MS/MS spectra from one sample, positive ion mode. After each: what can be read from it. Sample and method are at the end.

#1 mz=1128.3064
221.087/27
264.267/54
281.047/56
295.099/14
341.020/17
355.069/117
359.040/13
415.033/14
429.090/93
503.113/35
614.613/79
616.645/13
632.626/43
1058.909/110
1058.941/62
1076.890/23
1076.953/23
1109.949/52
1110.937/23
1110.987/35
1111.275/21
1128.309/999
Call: Reads as siloxane background ion. This scan alone may not settle the call. (p = 0.93). RT 10.2 min.

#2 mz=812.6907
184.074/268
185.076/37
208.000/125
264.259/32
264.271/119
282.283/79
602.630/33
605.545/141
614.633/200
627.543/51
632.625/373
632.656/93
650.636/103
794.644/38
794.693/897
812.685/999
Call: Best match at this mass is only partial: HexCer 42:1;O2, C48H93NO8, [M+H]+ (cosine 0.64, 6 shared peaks). No formula scored well. RT 10.6 min.

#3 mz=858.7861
184.074/288 "C9H12O4+•"
559.504/153
561.525/999 "C37H69O3+"
563.538/122 "C37H71O3+"
573.483/130
573.519/26
575.493/45
575.515/21
585.529/24
587.540/300 "C39H71O3+"
589.540/32
599.503/134
601.523/59 "C39H69O4+"
759.560/29
841.763/252 "C55H101O5+ (loss of NH3)"
855.714/92
855.748/168
856.014/21
Call: Ion formula probably C55H104NO5+. (p = 0.64). RT 10.6 min.

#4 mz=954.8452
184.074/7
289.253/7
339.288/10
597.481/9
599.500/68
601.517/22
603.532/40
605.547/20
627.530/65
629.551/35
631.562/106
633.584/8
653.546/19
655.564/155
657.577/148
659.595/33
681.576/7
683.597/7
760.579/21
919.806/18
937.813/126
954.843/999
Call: Ion formula C61H112NO6+; adduct and structure open. RT 10.8 min.

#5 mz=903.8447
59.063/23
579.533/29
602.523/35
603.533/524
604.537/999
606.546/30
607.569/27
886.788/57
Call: Ion formula probably C57H111N2O5+. Another ion of the same compound would help confirm this. RT 11.1 min.

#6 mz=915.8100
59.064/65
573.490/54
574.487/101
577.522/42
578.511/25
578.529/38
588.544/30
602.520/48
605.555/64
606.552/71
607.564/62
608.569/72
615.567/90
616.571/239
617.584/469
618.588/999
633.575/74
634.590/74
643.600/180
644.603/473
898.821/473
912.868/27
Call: Ion formula probably C57H107N2O6+. Another ion of the same compound would help confirm this. RT 11.1 min.

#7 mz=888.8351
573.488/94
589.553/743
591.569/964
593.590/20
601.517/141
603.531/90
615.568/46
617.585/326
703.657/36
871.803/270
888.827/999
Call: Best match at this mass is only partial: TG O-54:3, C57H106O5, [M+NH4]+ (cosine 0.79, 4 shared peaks). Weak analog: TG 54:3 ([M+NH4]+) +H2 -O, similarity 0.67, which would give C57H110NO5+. No formula scored well. RT 11.1 min.

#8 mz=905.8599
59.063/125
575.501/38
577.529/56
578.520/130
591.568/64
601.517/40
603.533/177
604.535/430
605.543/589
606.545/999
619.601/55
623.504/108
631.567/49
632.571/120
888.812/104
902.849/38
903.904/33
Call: Ion formula C57H113N2O5+; adduct and structure open. Another ion of the same compound would help confirm this. RT 11.3 min.

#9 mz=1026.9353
100.112/193
195.037/539
573.481/141
599.518/101
601.518/500 "C39H69O4+"
632.621/56
713.645/71 "C47H85O4+"
727.659/605 "C48H87O4+"
729.675/999 "C48H89O4+"
755.683/276 "C49H89NO4+•"
832.673/51
941.603/95
941.850/639 "C61H113O6+ (loss of C5H11N)"
944.863/127 "C60H114NO6+ (loss of C6H10)"
968.857/188
968.895/71 "C63H118NO5+ (loss of C3H6O)"
982.887/56 "C63H116NO6+ (loss of C3H8)"
1009.896/197
1009.928/279
Call: Ion formula probably C66H124NO6+. Class: Glycerolipids. (p = 0.81). RT 11.6 min.

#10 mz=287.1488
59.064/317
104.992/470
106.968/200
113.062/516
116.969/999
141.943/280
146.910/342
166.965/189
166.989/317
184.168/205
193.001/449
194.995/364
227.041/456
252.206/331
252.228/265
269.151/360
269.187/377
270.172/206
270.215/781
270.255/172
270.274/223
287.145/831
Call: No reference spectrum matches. No formula scored well. RT 11.8 min.

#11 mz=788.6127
184.073/173 "C5H15NO4P+"
185.076/7
603.533/118 "C39H71O4+"
690.645/10
788.613/999 "C44H87NO8P+ precursor"
Call: Likely the lipid PC 36:1 (C44H86NO8P, [M+H]+). (p = 0.89). RT 13.1 min.

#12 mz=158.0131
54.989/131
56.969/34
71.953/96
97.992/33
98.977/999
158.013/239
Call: Reads as inorganic or metal-containing ion. (p = 0.80). RT 13.3 min.

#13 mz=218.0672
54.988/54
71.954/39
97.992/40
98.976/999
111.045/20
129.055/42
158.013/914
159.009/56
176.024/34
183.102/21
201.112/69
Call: Likely calcium adduct ion: CaC5H17NO4Na+. (p = 0.55). RT 14.3 min.

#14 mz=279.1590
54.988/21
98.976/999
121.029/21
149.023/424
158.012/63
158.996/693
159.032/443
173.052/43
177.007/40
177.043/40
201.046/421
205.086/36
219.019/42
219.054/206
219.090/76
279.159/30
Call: Likely calcium adduct ion: CaC10H27N2O4+. (p = 0.73). RT 14.5 min.

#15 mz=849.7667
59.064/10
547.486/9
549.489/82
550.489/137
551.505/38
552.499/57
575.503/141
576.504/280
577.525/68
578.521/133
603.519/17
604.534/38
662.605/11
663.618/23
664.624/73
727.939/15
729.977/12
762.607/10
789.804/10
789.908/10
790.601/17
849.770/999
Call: Ion formula probably C53H102NO6+. The selected precursor is its M+1 isotope peak. RT 14.9 min.

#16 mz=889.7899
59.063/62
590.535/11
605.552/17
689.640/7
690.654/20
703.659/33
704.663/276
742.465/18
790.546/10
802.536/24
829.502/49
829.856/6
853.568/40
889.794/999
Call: Ion formula probably C55H105N2O6+. Another ion of the same compound would help confirm this. RT 15.4 min.

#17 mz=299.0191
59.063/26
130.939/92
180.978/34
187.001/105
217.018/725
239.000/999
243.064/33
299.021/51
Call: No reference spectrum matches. Ranked ion formulas (unconfirmed): C10H12NaO7S+ 0.47. Losses from the precursor: C2H4O2 to 239.000. RT 15.6 min.

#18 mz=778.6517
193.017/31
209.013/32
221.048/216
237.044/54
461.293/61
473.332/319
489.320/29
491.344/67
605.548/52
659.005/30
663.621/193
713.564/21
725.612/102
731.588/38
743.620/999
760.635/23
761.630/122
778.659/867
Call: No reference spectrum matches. No formula scored well. Losses from the precursor: NH3 to 761.630, H2O + NH3 to 743.620. RT 16.7 min.

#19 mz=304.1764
69.035/67
113.060/999 "C6H9O2+"
183.953/38
199.170/21
262.983/41
287.149/147 "C14H23O6+ (loss of NH3)"
304.175/179 "C14H26NO6+ precursor"
Call: Tentatively C=C(C)C(=O)OCCOCCOCCOC(=O)C(=C)C or a related isomer (C14H22O6, [M+NH4]+). Class: Carboxylic acids and derivatives. (p = 0.52). RT 17.1 min.
Ranked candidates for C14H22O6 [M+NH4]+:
  C=C(C)C(=O)OCCOCCOCCOC(=O)C(=C)C (0.47)
  not listed (0.53)

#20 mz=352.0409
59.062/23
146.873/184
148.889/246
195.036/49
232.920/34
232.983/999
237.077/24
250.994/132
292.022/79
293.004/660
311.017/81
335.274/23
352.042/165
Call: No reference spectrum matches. Ranked ion formulas (unconfirmed): C14H14N3O4S2+ 0.45. RT 17.5 min.

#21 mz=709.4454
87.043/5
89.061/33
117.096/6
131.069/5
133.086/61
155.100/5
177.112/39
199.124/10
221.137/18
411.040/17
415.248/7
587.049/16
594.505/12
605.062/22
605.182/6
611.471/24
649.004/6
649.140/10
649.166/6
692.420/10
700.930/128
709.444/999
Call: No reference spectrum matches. No formula scored well. Losses from the precursor: H3PO4 to 611.471. Small ions: 133.086 C6H13O3+, 89.061 C4H9O2+. Possible markers: 133.086 (polyethylene glycol unit), 89.061 (polyethylene glycol unit). RT 17.7 min.

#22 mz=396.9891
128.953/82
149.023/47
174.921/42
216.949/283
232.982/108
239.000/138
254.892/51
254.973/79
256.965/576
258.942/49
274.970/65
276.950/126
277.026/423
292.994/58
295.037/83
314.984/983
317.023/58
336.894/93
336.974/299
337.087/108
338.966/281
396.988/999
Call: Reads as inorganic or metal-containing ion. (p = 0.80). RT 17.8 min.

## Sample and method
Organism: Mus musculus
Time: 36 weeks of age
Strain: BKS (C57BLKS/J)
Method: QTOF positive mode
Material: sciatic nerve
Treatment: control diet
Genotype: wild type
Data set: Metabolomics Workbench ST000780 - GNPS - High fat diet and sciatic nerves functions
